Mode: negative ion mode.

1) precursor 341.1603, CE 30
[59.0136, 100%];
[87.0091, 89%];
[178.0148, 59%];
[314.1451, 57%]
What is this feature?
Ion formula probably C17H25O7-. Confidence 0.88. The spectrum may be mixed. It comes off at 14.8 min.
Peak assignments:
- 59.0136 = C2H3O2-
- 87.0091 = C3H3O3-

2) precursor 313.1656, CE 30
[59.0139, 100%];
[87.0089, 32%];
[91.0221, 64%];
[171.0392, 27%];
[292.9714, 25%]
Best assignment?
Ion formula probably C16H25O6-. A better scan would help confirm this. Confidence 0.88. The spectrum may be mixed. It comes off at 14.8 min.
Peak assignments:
- 59.0139 = C2H3O2-
- 87.0089 = C3H3O3-

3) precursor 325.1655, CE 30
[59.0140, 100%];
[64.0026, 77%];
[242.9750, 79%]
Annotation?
Ion formula probably C17H25O6-. The spectrum may be mixed. It comes off at 14.8 min.

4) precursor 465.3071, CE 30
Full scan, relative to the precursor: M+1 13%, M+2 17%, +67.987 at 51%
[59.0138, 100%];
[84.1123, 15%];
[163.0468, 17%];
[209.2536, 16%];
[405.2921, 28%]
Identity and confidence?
Ranked ion formulas (unconfirmed): C23H45O9- 0.15. It comes off at 14.8 min.

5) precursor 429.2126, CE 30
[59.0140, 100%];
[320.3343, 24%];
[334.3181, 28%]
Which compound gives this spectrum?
Ion formula probably C21H33O9-. Confidence 0.76. The spectrum may be mixed. It comes off at 14.8 min.
Peak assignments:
- 59.0140 = C2H3O2-

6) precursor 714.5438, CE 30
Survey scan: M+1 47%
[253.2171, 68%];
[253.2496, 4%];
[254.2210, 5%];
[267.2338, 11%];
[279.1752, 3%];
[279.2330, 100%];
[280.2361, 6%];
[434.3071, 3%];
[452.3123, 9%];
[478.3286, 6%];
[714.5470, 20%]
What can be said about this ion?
Ion C40H77NO7P-, likely [M-H]- of C40H78NO7P; structure open. Likely class: Glycerophospholipids. Confidence 0.99. It comes off at 14.8 min.
Peak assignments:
- 253.2171 = C16H29O2-
- 267.2338 = C17H31O2-
- 279.2330 = C18H31O2-
- 714.5470 = C40H77NO7P- precursor

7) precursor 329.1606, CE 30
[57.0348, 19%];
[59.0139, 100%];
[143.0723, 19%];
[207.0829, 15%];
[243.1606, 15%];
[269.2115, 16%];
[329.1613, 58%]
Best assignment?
Ion formula probably C16H25O7-. Confidence 0.66. The spectrum may be mixed. It comes off at 14.8 min.
Peak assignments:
- 57.0348 = C3H5O-
- 59.0139 = C2H3O2-
- 143.0723 = C7H11O3- (C9H14O4 lost)
- 243.1606 = C13H23O4- (C3H2O3 lost)
- 329.1613 = C16H25O7- precursor

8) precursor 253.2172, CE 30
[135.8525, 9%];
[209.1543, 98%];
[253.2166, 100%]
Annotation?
The ion is C16H29O2-. A better scan would help confirm this. Confidence 0.98. The spectrum may be mixed. It comes off at 14.8 min.
Peak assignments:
- 209.1543 = C13H21O2- (C3H8 lost)
- 253.2166 = C16H29O2- precursor

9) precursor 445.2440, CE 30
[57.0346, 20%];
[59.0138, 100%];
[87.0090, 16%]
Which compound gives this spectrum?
Ion formula probably C22H37O9-. Confidence 0.83. The spectrum may be mixed. It comes off at 14.8 min.
Peak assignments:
- 57.0346 = C3H5O-
- 59.0138 = C2H3O2-
- 87.0090 = C3H3O3-

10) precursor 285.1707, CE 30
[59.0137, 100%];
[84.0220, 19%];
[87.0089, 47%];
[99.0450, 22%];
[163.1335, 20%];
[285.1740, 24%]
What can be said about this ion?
Ion C15H25O5-, likely [M-H]- of C15H26O5; structure open. Confidence 0.72. The spectrum may be mixed. It comes off at 14.8 min.
Peak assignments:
- 59.0137 = C2H3O2-
- 87.0089 = C3H3O3- (C12H22O2 lost)
- 99.0450 = C5H7O2- (C10H18O3 lost)
- 163.1335 = C8H19O3- (C7H6O2 lost)
- 285.1740 = C15H25O5- precursor

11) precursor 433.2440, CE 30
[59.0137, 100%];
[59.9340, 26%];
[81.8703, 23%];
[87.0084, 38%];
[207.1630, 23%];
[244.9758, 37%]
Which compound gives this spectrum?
Ion formula probably C21H37O9-. A better scan would help confirm this. Confidence 0.83. The spectrum may be mixed. It comes off at 14.8 min.
Peak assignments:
- 59.0137 = C2H3O2-
- 87.0084 = C3H3O3-

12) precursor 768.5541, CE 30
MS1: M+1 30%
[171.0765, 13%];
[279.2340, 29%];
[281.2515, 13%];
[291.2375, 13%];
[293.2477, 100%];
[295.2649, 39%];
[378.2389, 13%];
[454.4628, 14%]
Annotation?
Ion formula probably C43H79NO8P-. It comes off at 14.8 min.
Peak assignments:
- 293.2477 = C19H33O2-
- 295.2649 = C19H35O2-
- 454.4628 = C29H60NO2-

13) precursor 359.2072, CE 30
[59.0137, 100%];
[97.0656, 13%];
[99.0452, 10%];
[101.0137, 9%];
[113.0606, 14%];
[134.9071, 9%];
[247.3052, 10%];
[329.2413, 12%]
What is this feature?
Ion formula probably C18H31O7-. Confidence 0.83. The spectrum may be mixed. It comes off at 14.8 min.
Peak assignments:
- 59.0137 = C2H3O2-
- 97.0656 = C6H9O-
- 99.0452 = C5H7O2-
- 113.0606 = C6H9O2-

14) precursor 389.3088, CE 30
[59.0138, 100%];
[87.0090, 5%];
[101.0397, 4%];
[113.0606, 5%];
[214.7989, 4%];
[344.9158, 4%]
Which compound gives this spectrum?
Ranked ion formulas (unconfirmed): C22H45O3S- 0.56. Top candidate: [M-H]- of C22H46O3S. Assuming C22H45O3S-: assigned ions: 113.0606 C6H9O2-, 87.0090 C3H3O3-, 59.0138 C2H3O2-. The spectrum may be mixed. It comes off at 14.8 min.

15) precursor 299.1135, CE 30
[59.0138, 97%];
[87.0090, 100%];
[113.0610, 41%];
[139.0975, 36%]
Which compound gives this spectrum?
Ion formula probably C14H19O7-. Confidence 0.88. The spectrum may be mixed. It comes off at 14.8 min.
Peak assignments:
- 59.0138 = C2H3O2-
- 87.0090 = C3H3O3-
- 113.0610 = C6H9O2- (C8H10O5 lost)

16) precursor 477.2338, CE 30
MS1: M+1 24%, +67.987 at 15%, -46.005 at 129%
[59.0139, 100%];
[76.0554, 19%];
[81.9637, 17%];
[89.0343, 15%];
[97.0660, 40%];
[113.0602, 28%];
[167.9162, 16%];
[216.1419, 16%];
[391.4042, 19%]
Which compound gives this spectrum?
Ion formula probably C22H37O11-. A better scan would help confirm this. Confidence 0.89. It comes off at 14.8 min.
Peak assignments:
- 59.0139 = C2H3O2-
- 97.0660 = C6H9O-
- 113.0602 = C6H9O2-

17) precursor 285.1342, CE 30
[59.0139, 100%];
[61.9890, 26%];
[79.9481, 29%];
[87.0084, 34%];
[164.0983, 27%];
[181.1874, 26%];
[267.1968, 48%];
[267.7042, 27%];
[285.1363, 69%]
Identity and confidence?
The ion is C14H21O6-. A better scan would help confirm this. The spectrum may be mixed. It comes off at 14.8 min.

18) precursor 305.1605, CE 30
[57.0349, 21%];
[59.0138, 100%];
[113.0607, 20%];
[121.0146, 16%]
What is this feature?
Ion formula probably C14H25O7-. Confidence 0.57. The spectrum may be mixed. It comes off at 14.8 min.
Peak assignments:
- 57.0349 = C3H5O-
- 59.0138 = C2H3O2-
- 113.0607 = C6H9O2- (C8H16O5 lost)
- 121.0146 = C3H5O5- (C11H20O2 lost)

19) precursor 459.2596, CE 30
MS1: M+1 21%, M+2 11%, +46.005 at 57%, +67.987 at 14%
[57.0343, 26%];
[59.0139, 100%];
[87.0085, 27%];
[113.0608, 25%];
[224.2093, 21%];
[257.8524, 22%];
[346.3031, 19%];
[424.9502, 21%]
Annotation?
Ion formula probably C23H39O9-. Confidence 0.58. It comes off at 14.8 min.
Peak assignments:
- 57.0343 = C3H5O-
- 59.0139 = C2H3O2-
- 87.0085 = C3H3O3-
- 113.0608 = C6H9O2-

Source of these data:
Species: Caenorhabditis elegans
Instrument: Thermo Orbitrap ID-X Tribrid
Medium: NGM plates with OP50, 51 mM NaCl
Method: negative mode lipidomics, C18
Genotype: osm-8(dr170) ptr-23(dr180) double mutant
Material: whole worms (day 1 adults)
Time: day 1 adult
Run details: sample source: C.Elegans tissue
Project: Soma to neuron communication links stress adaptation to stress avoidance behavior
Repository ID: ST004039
